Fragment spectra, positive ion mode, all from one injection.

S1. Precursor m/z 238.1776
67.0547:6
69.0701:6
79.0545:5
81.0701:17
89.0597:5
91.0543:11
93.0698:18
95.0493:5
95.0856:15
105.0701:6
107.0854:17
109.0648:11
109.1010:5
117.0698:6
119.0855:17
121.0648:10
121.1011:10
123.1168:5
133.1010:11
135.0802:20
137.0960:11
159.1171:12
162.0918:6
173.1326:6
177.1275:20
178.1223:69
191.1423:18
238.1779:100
Ion formula C12H25NNaO2+; adduct and structure open. This ion alone may not settle the call. Observed at 4.8 min.

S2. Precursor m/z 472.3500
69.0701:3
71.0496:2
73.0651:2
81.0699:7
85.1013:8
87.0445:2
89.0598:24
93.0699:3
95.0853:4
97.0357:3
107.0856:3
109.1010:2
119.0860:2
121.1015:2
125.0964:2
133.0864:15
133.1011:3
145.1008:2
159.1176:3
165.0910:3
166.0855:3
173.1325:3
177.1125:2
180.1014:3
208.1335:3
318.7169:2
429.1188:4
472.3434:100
Low-mass fragments fit 173.1325 C13H17+, 165.0910 C10H13O2+, 145.1008 C11H13+, 125.0964 C8H13O+, 121.1015 C9H13+, 119.0860 C9H11+, 109.1010 C8H13+, 107.0856 C8H11+, 95.0853 C7H11+, 93.0699 C7H9+, 89.0598 C4H9O2+, 87.0445 C4H7O2+, 85.1013 C6H13+, 81.0699 C6H9+, 73.0651 C4H9O+, 71.0496 C4H7O+, 69.0701 C5H9+. Possible markers: 89.0598 (polyethylene glycol unit). Observed at 4.7 min.

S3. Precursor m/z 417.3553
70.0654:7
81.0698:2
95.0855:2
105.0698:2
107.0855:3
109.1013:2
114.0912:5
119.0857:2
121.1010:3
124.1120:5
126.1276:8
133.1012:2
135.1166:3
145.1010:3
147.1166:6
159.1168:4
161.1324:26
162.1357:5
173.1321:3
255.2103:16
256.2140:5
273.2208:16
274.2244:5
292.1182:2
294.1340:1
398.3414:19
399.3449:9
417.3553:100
[M+H]+ of C27H45NO2; a weak lead is Tomatidine, CC1CCC2(NC1)OC1CC3C4CCC5CC(O)CCC5(C)C4CCC3(C)C1C2C or something close to it. The selected precursor is its M+1 isotope peak. Observed at 4.8 min.

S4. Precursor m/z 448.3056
55.0548:15 = C4H7+
79.0544:25 = C6H7+
81.0700:36 = C6H9+
91.0542:29 = C7H7+
93.0698:29 = C7H9+
95.0492:14 = C6H7O+
95.0854:34 = C7H11+
105.0698:32 = C8H9+
107.0856:27 = C8H11+
109.1011:15 = C8H13+
121.1011:25 = C9H13+
131.0857:62 = C10H11+
137.0457:29
145.1011:70 = C11H13+
147.1166:28 = C11H15+
149.0962:62 = C10H13O+
149.1322:13 = C11H17+
152.0565:32
153.0406:24
159.1167:27 = C12H15+
201.1643:14 = C15H21+
209.1172:28 = C12H17O3+
271.2051:13 = C19H27O+
309.2564:100 = C23H33+
337.2515:31 = C24H33O+
355.2627:60 = C24H35O2+ (C2H7NO3 lost)
430.2984:24
448.3036:33 = precursor
Tentative composition C26H42NO5+. The call may need more than this one scan. Observed at 4.8 min.

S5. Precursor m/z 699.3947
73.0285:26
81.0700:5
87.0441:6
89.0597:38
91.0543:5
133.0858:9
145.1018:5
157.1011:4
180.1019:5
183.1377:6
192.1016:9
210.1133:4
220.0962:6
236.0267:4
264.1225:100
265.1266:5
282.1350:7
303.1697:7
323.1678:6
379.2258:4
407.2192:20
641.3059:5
Low-mass fragments fit 91.0543 C7H7+, 89.0597 C4H9O2+, 87.0441 C4H7O2+, 73.0285 C3H5O2+. Possible markers: 89.0597 (polyethylene glycol unit). Observed at 4.6 min.

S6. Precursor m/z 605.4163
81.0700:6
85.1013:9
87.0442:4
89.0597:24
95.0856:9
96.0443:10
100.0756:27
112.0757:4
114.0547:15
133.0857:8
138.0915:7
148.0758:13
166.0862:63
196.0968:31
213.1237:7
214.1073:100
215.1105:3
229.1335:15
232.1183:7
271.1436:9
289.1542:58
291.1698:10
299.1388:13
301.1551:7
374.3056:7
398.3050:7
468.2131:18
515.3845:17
Low-mass fragments fit 166.0862 C9H12NO2+, 138.0915 C8H12NO+, 114.0547 C5H8NO2+, 100.0756 C5H10NO+, 96.0443 C5H6NO+, 95.0856 C7H11+, 89.0597 C4H9O2+, 85.1013 C6H13+, 81.0700 C6H9+. Possible markers: 89.0597 (polyethylene glycol unit). Tentative formulas, best first: C34H57N2O7+ 0.13. Observed at 4.8 min.

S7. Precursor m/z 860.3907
61.9689:2
66.9472:3
81.0335:4
81.0702:3
87.0440:5 = C4H7O2+
89.0597:100 = C4H9O2+
90.0627:2
111.0161:2
133.0858:57
138.1067:3
149.0233:9 = C8H5O3+
177.1126:6 = C8H17O4+
180.1017:21 = C10H14NO2+
183.0609:3
193.0493:39 = C10H9O4+
209.9191:3
229.1231:3
237.0767:23
281.1016:5 = C14H17O6+
303.1693:5
341.0663:12 = C18H13O7+
385.0916:90 = C20H17O8+
429.1175:89 = C22H21O9+
430.1227:5
473.1438:14 = C24H25O10+
759.6418:4
Tentative composition C40H62NO19+. Observed at 4.7 min.

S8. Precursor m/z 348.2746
81.0698:5 = C6H9+
87.0441:100 = C4H7O2+
91.0542:5 = C7H7+
93.0699:5 = C7H9+
95.0854:2
109.1011:2
133.1011:2
151.1117:7 = C10H15O+
180.1019:2
222.1127:11
301.1540:5
348.2730:19 = precursor
Tentative composition C18H38NO5+. Observed at 4.7 min.

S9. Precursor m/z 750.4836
71.0858:3
87.0442:3
89.0597:21 = C4H9O2+
99.0804:2
133.0859:12
143.1066:100 = C8H15O2+
144.1101:2
177.1121:2
C34H72NO16+; most likely C34H68O16 as [M+NH4]+. No structure assigned. Observed at 4.7 min.
Structure candidates for C34H68O16 [M+NH4]+, most likely first: 0.20 CCCCCC(=O)OCCOCCOCCOCCOCCOCCOCCOCCOCCOCCOCCOCCOCCOCCO (in silico); 0.80 other

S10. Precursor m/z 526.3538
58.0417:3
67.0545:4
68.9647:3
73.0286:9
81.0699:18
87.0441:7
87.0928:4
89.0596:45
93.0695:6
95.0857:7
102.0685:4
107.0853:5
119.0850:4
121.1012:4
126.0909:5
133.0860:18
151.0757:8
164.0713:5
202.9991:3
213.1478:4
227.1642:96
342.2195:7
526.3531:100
Low-mass fragments fit 151.0757 C9H11O2+, 126.0909 C7H12NO+, 95.0857 C7H11+, 93.0695 C7H9+, 89.0596 C4H9O2+, 87.0441 C4H7O2+, 81.0699 C6H9+, 73.0286 C3H5O2+. Possible markers: 89.0596 (polyethylene glycol unit). Observed at 4.7 min.

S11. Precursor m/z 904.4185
81.0335:5 = C5H5O+
87.0441:5 = C4H7O2+
89.0598:100 = C4H9O2+
133.0858:59
149.0238:6 = C8H5O3+
177.1125:6 = C8H17O4+
191.7786:4
193.0497:40 = C10H9O4+
237.0757:15 = C12H13O5+
274.7045:4
341.0666:13 = C18H13O7+
385.0911:63 = C20H17O8+
429.1178:72 = C22H21O9+
430.1190:6
434.0105:4
473.1433:13 = C24H25O10+
475.8427:4
590.4500:4
721.5547:4
849.6980:4
C42H66NO20+; most likely C42H62O20 as [M+NH4]+. No structure assigned. Class: Benzene and substituted derivatives. Observed at 4.8 min.
Structure candidates for C42H62O20 [M+NH4]+, most likely first: 0.06 O=C(OCCOCCOCCOCCOCCOCCO)c1ccc(C(=O)OCCOC(=O)c2ccc(C(=O)OCCOCCOCCOCCOCCOCCO)cc2)cc1 (in silico); 0.04 O=C(OCCOCCOCCOCCOCCOCCO)c1cccc(C(=O)OCCOC(=O)c2cccc(C(=O)OCCOCCOCCOCCOCCOCCO)c2)c1 (in silico); 0.90 other

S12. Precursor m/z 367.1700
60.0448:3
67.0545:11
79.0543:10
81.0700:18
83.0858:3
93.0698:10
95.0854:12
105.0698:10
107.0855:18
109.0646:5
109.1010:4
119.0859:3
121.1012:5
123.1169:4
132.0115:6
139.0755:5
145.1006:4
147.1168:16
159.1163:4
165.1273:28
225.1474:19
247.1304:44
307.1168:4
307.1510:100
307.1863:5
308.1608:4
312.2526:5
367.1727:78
Low-mass fragments fit 165.1273 C11H17O+, 147.1168 C11H15+, 109.0646 C7H9O+, 107.0855 C8H11+, 105.0698 C8H9+, 95.0854 C7H11+, 93.0698 C7H9+, 81.0700 C6H9+, 79.0543 C6H7+, 67.0545 C5H7+. Observed at 4.7 min.

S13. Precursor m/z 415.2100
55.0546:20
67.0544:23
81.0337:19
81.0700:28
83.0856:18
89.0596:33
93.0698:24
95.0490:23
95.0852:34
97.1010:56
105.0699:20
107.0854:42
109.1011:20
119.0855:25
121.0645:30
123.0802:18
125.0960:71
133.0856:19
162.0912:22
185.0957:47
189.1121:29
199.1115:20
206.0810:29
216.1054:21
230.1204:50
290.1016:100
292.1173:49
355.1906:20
Low-mass fragments fit 125.0960 C8H13O+, 123.0802 C8H11O+, 121.0645 C8H9O+, 119.0855 C9H11+, 109.1011 C8H13+, 107.0854 C8H11+, 105.0699 C8H9+, 97.1010 C7H13+, 95.0852 C7H11+, 95.0490 C6H7O+, 93.0698 C7H9+, 89.0596 C4H9O2+, 83.0856 C6H11+, 81.0700 C6H9+, 81.0337 C5H5O+, 67.0544 C5H7+, 55.0546 C4H7+. Possible markers: 89.0596 (polyethylene glycol unit). Observed at 4.6 min.

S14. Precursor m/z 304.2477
87.0441:100 = C4H7O2+
88.0476:2
124.0757:3
126.0220:4
180.1019:12
181.1051:3
243.1494:2
304.2484:13 = precursor
Tentative composition C16H34NO4+. Observed at 4.7 min.

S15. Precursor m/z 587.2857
59.0496:3
67.0546:3
81.0700:8 = C6H9+
83.0855:3
87.0442:6 = C4H7O2+
89.0596:30
95.0854:3
107.0856:2
121.1014:2
131.0705:3
133.0860:15
163.1480:9 = C12H19+
171.1381:9 = C10H19O2+
177.1122:7
181.1590:5 = C12H21O+
225.1850:100 = C14H25O2+
226.1879:19
243.1953:19 = C14H27O3+
255.1475:3
271.1445:3
299.1383:96 = C17H19N2O3+
300.1414:7
301.1532:3
587.2813:15 = precursor
Tentative composition C33H39N4O6+. Observed at 4.9 min.

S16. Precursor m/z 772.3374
55.0548:3
79.0543:5 = C6H7+
81.0335:4
87.0442:6 = C4H7O2+
89.0598:85 = C4H9O2+
93.0701:3
99.0440:3
114.0491:3
115.9681:3
133.0858:41
149.0229:11 = C8H5O3+
177.1120:11 = C8H17O4+
193.0495:38 = C10H9O4+
237.0757:16 = C12H13O5+
281.1011:6 = C14H17O6+
341.0675:7
385.0920:100 = C20H17O8+
386.0941:5
429.1177:70
430.1220:7
473.1438:11
486.3283:3
554.8707:3
557.9312:4
587.1284:4
C36H54NO17+; most likely C36H50O17 as [M+NH4]+. No structure assigned. Observed at 4.7 min.

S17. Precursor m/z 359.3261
55.0547:7 = C4H7+
67.0545:13 = C5H7+
69.0700:4 = C5H9+
72.0810:39 = C4H10N+
79.0543:6 = C6H7+
81.0700:14 = C6H9+
91.0544:4 = C7H7+
93.0695:6 = C7H9+
95.0854:19 = C7H11+
97.1012:5 = C7H13+
105.0697:12 = C8H9+
107.0853:7 = C8H11+
109.1012:13 = C8H13+
119.0855:18 = C9H11+
121.1012:6 = C9H13+
145.1016:4 = C11H13+
159.1176:4 = C12H15+
192.1019:4
234.1124:65
235.1160:5
236.1293:4
274.1445:4
276.7646:5
324.2892:100 = C20H38NO2+ (H2O + NH3 lost)
325.2929:12
341.3160:85 = C20H41N2O2+ (H2O lost)
342.2972:26
359.3265:57 = precursor
C20H43N2O3+; most likely C20H42N2O3 as [M+H]+. No structure assigned. Observed at 4.7 min.
Structure candidates for C20H42N2O3 [M+H]+, most likely first: 0.07 NCCCCNC(=O)CCCCCCCCC(O)CCCCCCO (in silico); 0.04 NCCCCNC(=O)CCCCCCCC(O)CCCCCCCO (in silico); 0.89 other

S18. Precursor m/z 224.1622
55.0547:20 = C4H7+
57.0339:14 = C3H5O+
67.0545:13 = C5H7+
69.0702:10 = C5H9+
79.0543:14 = C6H7+
81.0700:38 = C6H9+
83.0858:3
85.0649:3
91.0542:4 = C7H7+
93.0698:35 = C7H9+
95.0490:3
95.0854:32 = C7H11+
97.0650:3
105.0698:35 = C8H9+
107.0855:44 = C8H11+
109.0647:13 = C7H9O+
109.1010:11 = C8H13+
111.0803:11 = C7H11O+
119.0855:11 = C9H11+
121.1013:19 = C9H13+
123.0804:26 = C8H11O+
123.1167:22 = C9H15+
131.0856:3
147.1164:9 = C11H15+ (H8NNaO2 lost)
164.1513:2
165.1272:100 = C11H17O+ (H6NNaO lost)
183.1378:8 = C11H19O2+ (H4NNa lost)
224.1619:49 = precursor
Tentative composition C11H23NNaO2+. This ion alone may not settle the call. Observed at 4.7 min.

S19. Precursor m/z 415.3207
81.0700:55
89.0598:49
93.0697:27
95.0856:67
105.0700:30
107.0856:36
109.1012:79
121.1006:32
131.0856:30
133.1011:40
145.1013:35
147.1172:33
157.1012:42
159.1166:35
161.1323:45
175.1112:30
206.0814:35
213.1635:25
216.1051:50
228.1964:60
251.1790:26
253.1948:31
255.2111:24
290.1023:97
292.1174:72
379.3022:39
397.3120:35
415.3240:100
Low-mass fragments fit 161.1323 C12H17+, 159.1166 C12H15+, 157.1012 C12H13+, 147.1172 C11H15+, 145.1013 C11H13+, 131.0856 C10H11+, 121.1006 C9H13+, 109.1012 C8H13+, 107.0856 C8H11+, 105.0700 C8H9+, 95.0856 C7H11+, 93.0697 C7H9+, 89.0598 C4H9O2+, 81.0700 C6H9+. Possible markers: 89.0598 (polyethylene glycol unit). Observed at 4.7 min.

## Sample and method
Organism: Homo sapiens
Mass spectrometer: Q Exactive
Study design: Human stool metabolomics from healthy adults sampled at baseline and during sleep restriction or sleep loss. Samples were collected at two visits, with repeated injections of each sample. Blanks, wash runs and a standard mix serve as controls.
Sample metadata: treatment: baseline (normal sleep); material: stool; method: C18 reverse phase, positive mode, Q Exactive; extract: ethanol-water (9:1); time: visit 1
Study: ONR Primary - Stool
Tags: metabolomics, GNPS, Humans, Sleep
